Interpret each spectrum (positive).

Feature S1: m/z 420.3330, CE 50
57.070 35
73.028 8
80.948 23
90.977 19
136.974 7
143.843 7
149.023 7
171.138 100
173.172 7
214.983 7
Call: Ion formula C22H46NO6+; adduct and structure open. A better scan would help confirm this. (p = 0.94).
Annotated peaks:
- 171.138 C10H19O2+
- 73.028 C3H5O2+
- 57.070 C4H9+

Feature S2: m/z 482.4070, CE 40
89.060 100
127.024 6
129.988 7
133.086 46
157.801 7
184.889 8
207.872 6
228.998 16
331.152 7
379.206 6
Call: C25H56NO7+; most likely C25H52O7 as [M+NH4]+. No structure assigned. Likely class: Organooxygen compounds. A better scan would help confirm this. (p = 0.88).
Annotated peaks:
- 127.024 C2H7O6+
Structure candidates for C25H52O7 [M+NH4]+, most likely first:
- 20% CCCCCCCCCCCCCOCCOCCOCCOCCOCCOCCO
- 9% CCCCCCCCCCCC(C)OCCOCCOCCOCCOCCOCCO (in silico)
- 71% other

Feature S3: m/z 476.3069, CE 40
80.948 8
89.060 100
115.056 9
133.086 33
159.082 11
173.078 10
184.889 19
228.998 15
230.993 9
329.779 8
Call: [M+NH4]+ of C20H42O11, probably decaethylene glycol, OCCOCCOCCOCCOCCOCCOCCOCCOCCOCCO. Likely class: Organooxygen compounds. (p = 0.83).
Annotated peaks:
- 133.086 C6H13O3+
- 89.060 C4H9O2+
Structure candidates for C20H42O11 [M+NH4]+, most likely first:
- 83% decaethylene glycol, OCCOCCOCCOCCOCCOCCOCCOCCOCCOCCO
- 17% other

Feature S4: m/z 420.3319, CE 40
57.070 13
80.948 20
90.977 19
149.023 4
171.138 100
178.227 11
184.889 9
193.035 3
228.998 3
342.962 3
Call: Ion formula C22H46NO6+; adduct and structure open. A better scan would help confirm this. (p = 0.95).
Annotated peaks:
- 171.138 C10H19O2+
- 57.070 C4H9+

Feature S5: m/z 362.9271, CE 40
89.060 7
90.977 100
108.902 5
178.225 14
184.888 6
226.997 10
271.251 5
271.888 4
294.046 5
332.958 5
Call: Reads as salt cluster ion (C5H5O10Na6+). A better scan would help confirm this. (p = 0.92).

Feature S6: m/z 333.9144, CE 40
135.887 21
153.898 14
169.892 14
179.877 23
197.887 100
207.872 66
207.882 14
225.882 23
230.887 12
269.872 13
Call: Reads as inorganic or metal-containing ion. (p = 0.80).

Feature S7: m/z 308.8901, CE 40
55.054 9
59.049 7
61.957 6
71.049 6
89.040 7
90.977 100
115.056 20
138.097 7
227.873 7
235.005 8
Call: Reads as inorganic or metal-containing ion. A better scan would help confirm this. (p = 0.78).

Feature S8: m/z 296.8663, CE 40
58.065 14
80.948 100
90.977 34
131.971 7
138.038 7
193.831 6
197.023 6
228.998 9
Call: Reads as inorganic or metal-containing ion. (p = 0.80).

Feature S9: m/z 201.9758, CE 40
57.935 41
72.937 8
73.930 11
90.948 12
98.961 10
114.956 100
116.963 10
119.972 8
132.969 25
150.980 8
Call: Reads as inorganic or metal-containing ion. (p = 0.80).

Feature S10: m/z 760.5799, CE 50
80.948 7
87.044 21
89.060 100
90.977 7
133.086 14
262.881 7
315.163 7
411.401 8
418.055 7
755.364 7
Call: Best ion formula, uncertain: C38H82NO13+. (p = 0.57).
Annotated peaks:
- 133.086 C6H13O3+
- 89.060 C4H9O2+
- 87.044 C4H7O2+
Structure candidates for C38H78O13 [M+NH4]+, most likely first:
- 14% CCCCCCCCCCCCCCOCCOCCOCCOCCOCCOCCOCCOCCOCCOCCOCCOCCO
- 86% other

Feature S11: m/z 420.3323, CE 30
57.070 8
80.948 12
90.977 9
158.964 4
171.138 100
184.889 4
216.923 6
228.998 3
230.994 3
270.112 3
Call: Ion formula C22H46NO6+; adduct and structure open. A better scan would help confirm this. (p = 0.95).
Annotated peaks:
- 171.138 C10H19O2+
- 57.070 C4H9+

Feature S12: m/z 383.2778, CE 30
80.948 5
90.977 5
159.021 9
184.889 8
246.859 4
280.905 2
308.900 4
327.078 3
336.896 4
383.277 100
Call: Best ion formula, uncertain: C20H40NaO5+. A better scan would help confirm this.

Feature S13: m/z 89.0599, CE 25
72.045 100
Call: Best ion formula, uncertain: C4H9O2+. May be an in-source fragment. Some main peaks are unassigned, so the spectrum may be mixed.

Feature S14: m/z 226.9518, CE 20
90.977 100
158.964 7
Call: Reads as inorganic or metal-containing ion. (p = 0.65).

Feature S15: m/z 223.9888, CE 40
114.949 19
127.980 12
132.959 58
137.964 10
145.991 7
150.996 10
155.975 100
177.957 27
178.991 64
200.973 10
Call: Reads as inorganic or metal-containing ion. (p = 0.80).

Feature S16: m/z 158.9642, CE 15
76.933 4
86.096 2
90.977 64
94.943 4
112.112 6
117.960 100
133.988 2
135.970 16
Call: Reads as inorganic or metal-containing ion. (p = 0.80).

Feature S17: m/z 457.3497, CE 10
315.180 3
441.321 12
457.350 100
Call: Best ion formula, uncertain: C24H50NaO6+. Another ion of the same compound would help confirm this.

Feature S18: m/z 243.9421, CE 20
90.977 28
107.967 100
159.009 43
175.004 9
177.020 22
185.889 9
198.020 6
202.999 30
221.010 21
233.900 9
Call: Reads as salt cluster ion (C2H2NO7Na4+). (p = 0.93).

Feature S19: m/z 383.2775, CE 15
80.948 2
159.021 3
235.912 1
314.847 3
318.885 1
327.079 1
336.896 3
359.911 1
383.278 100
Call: Best ion formula, uncertain: C20H40NaO5+. A better scan would help confirm this.

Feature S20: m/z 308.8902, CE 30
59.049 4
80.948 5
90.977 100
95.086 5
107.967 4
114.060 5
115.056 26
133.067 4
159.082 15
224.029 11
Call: Reads as inorganic or metal-containing ion. A better scan would help confirm this. (p = 0.78).

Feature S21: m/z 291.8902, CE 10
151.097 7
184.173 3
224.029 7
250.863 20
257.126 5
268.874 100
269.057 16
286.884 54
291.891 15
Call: Reads as inorganic or metal-containing ion. (p = 0.80).

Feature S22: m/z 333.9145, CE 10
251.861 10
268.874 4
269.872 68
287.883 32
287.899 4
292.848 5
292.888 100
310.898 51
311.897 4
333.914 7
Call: Reads as inorganic or metal-containing ion. (p = 0.80).

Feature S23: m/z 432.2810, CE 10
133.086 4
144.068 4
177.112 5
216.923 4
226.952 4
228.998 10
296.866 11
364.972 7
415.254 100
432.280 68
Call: [M+NH4]+ of C18H38O10, probably Nonaethylene glycol, OCCOCCOCCOCCOCCOCCOCCOCCOCCO. Likely class: Organooxygen compounds. A better scan would help confirm this. (p = 0.70).
Annotated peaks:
- 432.280 C18H42NO10+ precursor
- 415.254 C18H39O10+ loss of NH3
- 177.112 C8H17O4+
Structure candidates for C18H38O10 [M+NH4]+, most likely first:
- 70% Nonaethylene glycol, OCCOCCOCCOCCOCCOCCOCCOCCOCCO
- 30% other

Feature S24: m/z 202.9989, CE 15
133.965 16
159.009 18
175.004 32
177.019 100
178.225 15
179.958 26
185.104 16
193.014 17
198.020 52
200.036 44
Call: Precursor loses CO to 175.004, CO2 to 159.009. No formula scored well. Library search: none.

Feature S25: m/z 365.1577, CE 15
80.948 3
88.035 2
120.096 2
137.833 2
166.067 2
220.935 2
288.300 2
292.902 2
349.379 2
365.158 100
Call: Ion formula C14H30KO8+; adduct and structure open. Another ion of the same compound would help confirm this.

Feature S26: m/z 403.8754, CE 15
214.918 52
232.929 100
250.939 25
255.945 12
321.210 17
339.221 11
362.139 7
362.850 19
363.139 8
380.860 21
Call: Reads as inorganic or metal-containing ion. (p = 0.80).

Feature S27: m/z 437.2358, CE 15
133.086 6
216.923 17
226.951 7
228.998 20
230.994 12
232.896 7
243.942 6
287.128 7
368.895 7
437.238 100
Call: Best ion formula, uncertain: C18H38NaO10+.

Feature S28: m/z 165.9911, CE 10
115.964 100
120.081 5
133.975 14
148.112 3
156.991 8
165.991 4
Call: Reads as inorganic or metal-containing ion. (p = 0.80).

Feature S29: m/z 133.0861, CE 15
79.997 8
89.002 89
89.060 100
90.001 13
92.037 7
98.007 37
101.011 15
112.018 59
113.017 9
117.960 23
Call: Ion formula C6H13O3+; adduct and structure open. May be an in-source fragment. Some main peaks are unassigned, so the spectrum may be mixed.

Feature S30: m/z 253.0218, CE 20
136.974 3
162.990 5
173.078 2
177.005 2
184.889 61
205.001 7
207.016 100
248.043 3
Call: Reads as inorganic or metal-containing ion. A better scan would help confirm this. (p = 0.78).

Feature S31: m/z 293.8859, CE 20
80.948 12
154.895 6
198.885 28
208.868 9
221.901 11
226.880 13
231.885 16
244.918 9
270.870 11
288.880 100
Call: Reads as inorganic or metal-containing ion. (p = 0.65).

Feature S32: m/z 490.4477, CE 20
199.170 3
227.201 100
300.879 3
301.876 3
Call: Candidate ion formulas, none certain: C28H60NO5+ (71% of fragment height). The first would be C28H56O5 as [M+NH4]+. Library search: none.

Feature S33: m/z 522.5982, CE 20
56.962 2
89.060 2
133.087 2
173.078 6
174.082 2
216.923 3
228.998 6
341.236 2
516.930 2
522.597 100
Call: Best ion formula, uncertain: C36H76N+. A better scan would help confirm this.

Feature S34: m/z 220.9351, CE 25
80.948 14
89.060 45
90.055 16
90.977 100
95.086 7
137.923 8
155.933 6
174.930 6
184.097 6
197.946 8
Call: Reads as inorganic or metal-containing ion. A better scan would help confirm this. (p = 0.78).

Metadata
Study organism: Homo sapiens
Study: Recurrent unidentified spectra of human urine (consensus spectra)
